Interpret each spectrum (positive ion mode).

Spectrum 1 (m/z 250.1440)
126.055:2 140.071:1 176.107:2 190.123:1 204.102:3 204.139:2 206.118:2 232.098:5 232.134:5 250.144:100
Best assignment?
The ion is C14H20NO3+. Eluted at 1.6 min.
Assigned peaks: 126.055 = C6H8NO2+ loss of C8H12O | 140.071 = C7H10NO2+ loss of C7H10O | 176.107 = C11H14NO+ loss of C3H6O2 | 190.123 = C12H16NO+ loss of C2H4O2 | 204.102 = C12H14NO2+ loss of C2H6O | 204.139 = C13H18NO+ loss of CH2O2 | 206.118 = C12H16NO2+ loss of C2H4O | 232.134 = C14H18NO2+ loss of H2O | 250.144 = C14H20NO3+ precursor

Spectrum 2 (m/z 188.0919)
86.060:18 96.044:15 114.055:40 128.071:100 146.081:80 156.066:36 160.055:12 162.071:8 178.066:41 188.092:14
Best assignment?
Ion C8H14NO4+, likely [M+H]+ of C8H13NO4; structure open. This scan alone may not settle the call. Eluted at 1.6 min.
Assigned peaks: 86.060 = C4H8NO+ loss of C4H6O3 | 96.044 = C5H6NO+ loss of C3H8O3 | 114.055 = C5H8NO2+ loss of C3H6O2 | 128.071 = C6H10NO2+ loss of C2H4O2 | 146.081 = C6H12NO3+ loss of C2H2O | 156.066 = C7H10NO3+ loss of CH4O | 188.092 = C8H14NO4+ precursor

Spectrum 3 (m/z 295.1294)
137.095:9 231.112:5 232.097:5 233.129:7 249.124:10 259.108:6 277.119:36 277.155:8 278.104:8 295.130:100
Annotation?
The ion is C14H19N2O5+. This scan alone may not settle the call. Eluted at 2.0 min.
Assigned peaks: 231.112 = C13H15N2O2+ loss of CH2O2 + H2O | 232.097 = C13H14NO3+ loss of CH5NO2 | 233.129 = C13H17N2O2+ loss of CH2O3 | 249.124 = C13H17N2O3+ loss of CH2O2 | 259.108 = C14H15N2O3+ loss of 2 H2O | 277.119 = C14H17N2O4+ loss of H2O | 295.130 = C14H19N2O5+ precursor

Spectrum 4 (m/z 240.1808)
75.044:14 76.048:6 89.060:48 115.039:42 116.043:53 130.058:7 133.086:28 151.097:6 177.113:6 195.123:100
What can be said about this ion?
Ion C10H26NO5+, likely [M+NH4]+ of C10H22O5; structure open. Eluted at 1.7 min.
Assigned peaks: 75.044 = C3H7O2+ loss of C7H19NO3 | 89.060 = C4H9O2+ loss of C6H17NO3 | 115.039 = C5H7O3+ loss of C5H19NO2 | 151.097 = C6H15O4+ loss of C4H11NO | 177.113 = C8H17O4+ loss of C2H9NO | 195.123 = C8H19O5+ loss of C2H7N

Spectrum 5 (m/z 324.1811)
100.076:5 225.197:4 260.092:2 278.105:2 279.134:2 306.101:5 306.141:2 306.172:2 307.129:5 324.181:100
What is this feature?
Tentative composition C17H26NO5+. Eluted at 1.7 min.

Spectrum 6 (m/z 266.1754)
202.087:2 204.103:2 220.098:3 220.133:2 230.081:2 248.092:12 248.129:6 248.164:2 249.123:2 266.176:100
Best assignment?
The ion is C15H24NO3+. Eluted at 1.7 min.

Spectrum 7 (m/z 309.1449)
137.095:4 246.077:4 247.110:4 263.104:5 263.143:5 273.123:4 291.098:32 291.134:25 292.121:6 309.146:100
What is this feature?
The ion is C15H21N2O5+. This scan alone may not settle the call. Eluted at 1.8 min.

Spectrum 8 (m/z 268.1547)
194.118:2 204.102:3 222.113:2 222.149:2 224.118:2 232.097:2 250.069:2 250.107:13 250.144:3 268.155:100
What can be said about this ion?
The ion is C14H22NO4+. Eluted at 1.8 min.

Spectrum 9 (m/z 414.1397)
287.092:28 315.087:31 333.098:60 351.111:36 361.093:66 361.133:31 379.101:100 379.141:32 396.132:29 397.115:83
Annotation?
Ion C18H24NO10+, likely [M+NH4]+ of C18H20O10; structure open. Eluted at 1.9 min.

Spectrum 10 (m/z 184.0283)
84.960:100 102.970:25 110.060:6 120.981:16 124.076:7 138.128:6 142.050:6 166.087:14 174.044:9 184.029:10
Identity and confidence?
Likely inorganic or metal-containing ion. This scan alone may not settle the call. Eluted at 1.6 min.

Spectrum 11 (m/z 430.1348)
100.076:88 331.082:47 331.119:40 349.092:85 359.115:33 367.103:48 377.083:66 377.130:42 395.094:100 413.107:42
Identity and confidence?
The ion is C18H24NO11+. Eluted at 1.7 min.
Assigned peaks: 331.082 = C17H15O7+ loss of CH9NO4 | 349.092 = C17H17O8+ loss of CH7NO3 | 367.103 = C17H19O9+ loss of CH5NO2

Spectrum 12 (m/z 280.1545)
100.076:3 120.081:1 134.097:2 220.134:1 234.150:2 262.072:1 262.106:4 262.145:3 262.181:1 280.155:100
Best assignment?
The ion is C15H22NO4+. Eluted at 1.6 min.
Assigned peaks: 100.076 = C5H10NO+ loss of C10H12O3 | 120.081 = C8H10N+ loss of C7H12O4 | 134.097 = C9H12N+ loss of C6H10O4 | 220.134 = C13H18NO2+ loss of C2H4O2 | 234.150 = C14H20NO2+ loss of CH2O2 | 262.145 = C15H20NO3+ loss of H2O | 280.155 = C15H22NO4+ precursor

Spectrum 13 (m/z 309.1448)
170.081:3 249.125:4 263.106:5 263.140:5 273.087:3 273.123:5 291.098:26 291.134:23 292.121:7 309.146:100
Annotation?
The ion is C15H21N2O5+. Eluted at 1.9 min.

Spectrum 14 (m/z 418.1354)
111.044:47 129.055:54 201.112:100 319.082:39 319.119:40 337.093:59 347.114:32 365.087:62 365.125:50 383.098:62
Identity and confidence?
Ion C17H24NO11+, likely [M+NH4]+ of C17H20O11; structure open. Eluted at 2.1 min.
Assigned peaks: 111.044 = C6H7O2+ | 129.055 = C6H9O3+ | 201.112 = C10H17O4+ | 319.082 = C16H15O7+ loss of CH9NO4 | 337.093 = C16H17O8+ loss of CH7NO3 | 365.087 = C17H17O9+ loss of 2 H2O + NH3 | 383.098 = C17H19O10+ loss of H2O + NH3

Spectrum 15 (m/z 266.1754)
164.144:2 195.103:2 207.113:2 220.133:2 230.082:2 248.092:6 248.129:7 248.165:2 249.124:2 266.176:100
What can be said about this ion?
Tentative composition C15H24NO3+. Eluted at 1.9 min.

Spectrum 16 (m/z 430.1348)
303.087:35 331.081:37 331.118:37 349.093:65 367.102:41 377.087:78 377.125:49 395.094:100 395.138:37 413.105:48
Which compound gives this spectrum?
The ion is C18H24NO11+. Eluted at 1.8 min.
Assigned peaks: 303.087 = C16H15O6+ loss of C2H9NO5 | 331.081 = C17H15O7+ loss of CH9NO4 | 349.093 = C17H17O8+ loss of CH7NO3 | 367.102 = C17H19O9+ loss of CH5NO2 | 377.087 = C18H17O9+ loss of 2 H2O + NH3

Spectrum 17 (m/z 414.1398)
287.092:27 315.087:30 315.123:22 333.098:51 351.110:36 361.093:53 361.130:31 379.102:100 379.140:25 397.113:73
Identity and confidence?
The ion is C18H24NO10+. Eluted at 2.0 min.
Assigned peaks: 287.092 = C16H15O5+ loss of C2H9NO5 | 315.087 = C17H15O6+ loss of CH9NO4 | 333.098 = C17H17O7+ loss of CH7NO3 | 361.093 = C18H17O8+ loss of 2 H2O + NH3 | 397.113 = C18H21O10+ loss of NH3

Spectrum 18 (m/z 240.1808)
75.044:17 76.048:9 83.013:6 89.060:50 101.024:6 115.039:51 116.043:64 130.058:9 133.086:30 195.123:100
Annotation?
Ion C10H26NO5+, likely [M+NH4]+ of C10H22O5; structure open. Eluted at 1.8 min.
Assigned peaks: 75.044 = C3H7O2+ loss of C7H19NO3 | 83.013 = C4H3O2+ loss of C6H23NO3 | 89.060 = C4H9O2+ loss of C6H17NO3 | 101.024 = C4H5O3+ loss of C6H21NO2 | 115.039 = C5H7O3+ loss of C5H19NO2 | 195.123 = C8H19O5+ loss of C2H7N

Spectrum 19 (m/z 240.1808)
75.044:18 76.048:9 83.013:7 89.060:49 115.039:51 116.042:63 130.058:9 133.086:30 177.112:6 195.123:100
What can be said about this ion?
Ion C10H26NO5+, likely [M+NH4]+ of C10H22O5; structure open. Eluted at 1.6 min.
Assigned peaks: 75.044 = C3H7O2+ loss of C7H19NO3 | 83.013 = C4H3O2+ loss of C6H23NO3 | 89.060 = C4H9O2+ loss of C6H17NO3 | 115.039 = C5H7O3+ loss of C5H19NO2 | 177.112 = C8H17O4+ loss of C2H9NO | 195.123 = C8H19O5+ loss of C2H7N

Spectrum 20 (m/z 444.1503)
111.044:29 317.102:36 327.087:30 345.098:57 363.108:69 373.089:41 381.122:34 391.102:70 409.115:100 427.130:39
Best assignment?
The ion is C19H26NO11+. Eluted at 2.0 min.
Assigned peaks: 111.044 = C6H7O2+ | 317.102 = C17H17O6+ loss of C2H9NO5 | 327.087 = C18H15O6+ loss of CH11NO5 | 345.098 = C18H17O7+ loss of CH9NO4 | 363.108 = C18H19O8+ loss of CH7NO3

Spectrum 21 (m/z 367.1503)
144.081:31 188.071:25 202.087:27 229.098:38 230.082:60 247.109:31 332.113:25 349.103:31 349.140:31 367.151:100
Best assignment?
[M+H]+ of C17H22N2O7; best candidate, uncertain: Tryptophan 2-C-mannoside, NC(Cc1c(C2OC(CO)C(O)C(O)C2O)[nH]c2ccccc12)C(=O)O. Eluted at 1.6 min.
Candidates for C17H22N2O7 [M+H]+, with the chance of each: Tryptophan 2-C-mannoside, NC(Cc1c(C2OC(CO)C(O)C(O)C2O)[nH]c2ccccc12)C(=O)O (0.58) | O=C(O)C1Cc2c([nH]c3ccccc23)C(C(O)C(O)C(O)C(O)CO)N1 (0.10) | 1-beta-D-Glucopyranosyl-L-tryptophan, NC(Cc1cn(C2OC(CO)C(O)C(O)C2O)c2ccccc12)C(=O)O (0.06) | none of these (0.26)
Assigned peaks: 144.081 = C10H10N+ | 188.071 = C11H10NO2+ loss of C6H13NO5 | 202.087 = C12H12NO2+ loss of C5H11NO5 | 230.082 = C13H12NO3+ loss of C4H11NO4 | 247.109 = C13H15N2O3+ loss of C4H8O4 | 332.113 = C17H18NO6+ loss of H2O + NH3 | 349.140 = C17H21N2O6+ loss of H2O | 367.151 = C17H23N2O7+ precursor

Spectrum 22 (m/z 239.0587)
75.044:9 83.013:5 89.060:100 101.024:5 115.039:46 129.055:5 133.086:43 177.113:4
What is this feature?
Tentative composition C8H15O6S+. Eluted at 2.1 min.
Assigned peaks: 75.044 = C3H7O2+ loss of C5H8O4S | 83.013 = C4H3O2+ loss of C4H12O4S | 89.060 = C4H9O2+ loss of C4H6O4S | 101.024 = C4H5O3+ loss of C4H10O3S | 115.039 = C5H7O3+ loss of C3H8O3S | 129.055 = C6H9O3+ loss of C2H6O3S | 133.086 = C6H13O3+ loss of C2H2O3S

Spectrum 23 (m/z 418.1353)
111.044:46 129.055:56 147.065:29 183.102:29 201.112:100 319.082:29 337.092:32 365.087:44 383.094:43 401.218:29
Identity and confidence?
Tentative composition C17H24NO11+. Eluted at 1.7 min.
Assigned peaks: 111.044 = C6H7O2+ | 129.055 = C6H9O3+ | 147.065 = C6H11O4+ | 183.102 = C10H15O3+ | 201.112 = C10H17O4+ | 319.082 = C16H15O7+ loss of CH9NO4 | 337.092 = C16H17O8+ loss of CH7NO3 | 365.087 = C17H17O9+ loss of 2 H2O + NH3

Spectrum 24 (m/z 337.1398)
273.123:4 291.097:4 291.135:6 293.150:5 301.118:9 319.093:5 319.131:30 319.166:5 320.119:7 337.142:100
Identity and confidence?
Ion C16H21N2O6+, likely [M+H]+ of C16H20N2O6; structure open. Eluted at 1.7 min.

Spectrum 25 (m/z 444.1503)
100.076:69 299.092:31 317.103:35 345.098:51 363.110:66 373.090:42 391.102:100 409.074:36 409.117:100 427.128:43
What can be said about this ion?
The ion is C19H26NO11+. Eluted at 1.7 min.
Assigned peaks: 299.092 = C17H15O5+ loss of C2H11NO6 | 317.103 = C17H17O6+ loss of C2H9NO5 | 345.098 = C18H17O7+ loss of CH9NO4 | 391.102 = C19H19O9+ loss of 2 H2O + NH3

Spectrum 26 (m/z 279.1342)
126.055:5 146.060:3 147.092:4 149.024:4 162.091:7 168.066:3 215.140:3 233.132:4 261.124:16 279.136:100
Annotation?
The ion is C14H19N2O4+. This scan alone may not settle the call. Eluted at 1.9 min.
Assigned peaks: 126.055 = C6H8NO2+ loss of C8H11NO2 | 146.060 = C9H8NO+ loss of C5H11NO3 | 147.092 = C9H11N2+ loss of C5H8O4 | 149.024 = C8H5O3+ loss of C6H14N2O | 162.091 = C10H12NO+ loss of C4H7NO3 | 168.066 = C8H10NO3+ loss of C6H9NO | 261.124 = C14H17N2O3+ loss of H2O | 279.136 = C14H19N2O4+ precursor

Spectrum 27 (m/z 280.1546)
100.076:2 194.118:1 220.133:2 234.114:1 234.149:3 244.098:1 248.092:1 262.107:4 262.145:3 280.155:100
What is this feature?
The ion is C15H22NO4+. Eluted at 1.5 min.
Assigned peaks: 100.076 = C5H10NO+ loss of C10H12O3 | 194.118 = C11H16NO2+ loss of C4H6O2 | 220.133 = C13H18NO2+ loss of C2H4O2 | 234.114 = C13H16NO3+ loss of C2H6O | 234.149 = C14H20NO2+ loss of CH2O2 | 262.145 = C15H20NO3+ loss of H2O | 280.155 = C15H22NO4+ precursor

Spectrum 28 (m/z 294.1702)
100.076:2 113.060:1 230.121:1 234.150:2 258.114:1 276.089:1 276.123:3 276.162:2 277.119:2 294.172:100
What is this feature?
Tentative composition C16H24NO4+. Eluted at 1.6 min.

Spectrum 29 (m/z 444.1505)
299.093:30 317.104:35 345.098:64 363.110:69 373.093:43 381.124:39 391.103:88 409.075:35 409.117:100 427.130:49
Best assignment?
The ion is C19H26NO11+. This scan alone may not settle the call. Eluted at 1.8 min.

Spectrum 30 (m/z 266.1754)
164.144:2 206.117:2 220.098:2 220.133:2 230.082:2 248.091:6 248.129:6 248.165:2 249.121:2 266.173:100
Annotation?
Losses from the precursor: H2O to 248.165, C2H6O to 220.133. By mass alone: 164.144 C11H18N+. Eluted at 1.8 min.

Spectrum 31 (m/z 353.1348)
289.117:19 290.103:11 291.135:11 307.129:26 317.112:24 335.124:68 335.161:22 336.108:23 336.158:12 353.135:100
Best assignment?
Tentative composition C16H21N2O7+. Eluted at 2.0 min.
Assigned peaks: 289.117 = C12H19NO7+• | 290.103 = C15H16NO5+ loss of CH5NO2 | 291.135 = C15H19N2O4+ loss of CH2O3 | 307.129 = C15H19N2O5+ loss of CH2O2 | 335.124 = C16H19N2O6+ loss of H2O | 336.108 = C16H18NO7+ loss of NH3 | 353.135 = C16H21N2O7+ precursor

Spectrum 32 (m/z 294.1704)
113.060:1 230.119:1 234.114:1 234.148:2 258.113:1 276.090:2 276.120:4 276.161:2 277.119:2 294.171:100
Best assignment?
The ion is C16H24NO4+. Eluted at 1.8 min.
Assigned peaks: 113.060 = C6H9O2+ loss of C10H15NO2 | 230.119 = C14H16NO2+ loss of C2H8O2 | 234.114 = C13H16NO3+ loss of C3H8O | 234.148 = C14H20NO2+ loss of C2H4O2 | 294.171 = C16H24NO4+ precursor

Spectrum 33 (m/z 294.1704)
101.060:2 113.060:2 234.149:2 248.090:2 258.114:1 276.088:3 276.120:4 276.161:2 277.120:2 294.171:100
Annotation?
Tentative composition C16H24NO4+. Eluted at 1.9 min.
Assigned peaks: 101.060 = C5H9O2+ loss of C11H15NO2 | 113.060 = C6H9O2+ loss of C10H15NO2 | 234.149 = C14H20NO2+ loss of C2H4O2 | 294.171 = C16H24NO4+ precursor

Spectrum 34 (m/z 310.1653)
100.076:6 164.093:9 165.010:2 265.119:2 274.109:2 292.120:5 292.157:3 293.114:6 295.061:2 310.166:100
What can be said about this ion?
The ion is C16H24NO5+. This ion alone may not settle the call. Eluted at 1.5 min.

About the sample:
Source given for the study: environmental samples
Instrument: Q Exactive
Study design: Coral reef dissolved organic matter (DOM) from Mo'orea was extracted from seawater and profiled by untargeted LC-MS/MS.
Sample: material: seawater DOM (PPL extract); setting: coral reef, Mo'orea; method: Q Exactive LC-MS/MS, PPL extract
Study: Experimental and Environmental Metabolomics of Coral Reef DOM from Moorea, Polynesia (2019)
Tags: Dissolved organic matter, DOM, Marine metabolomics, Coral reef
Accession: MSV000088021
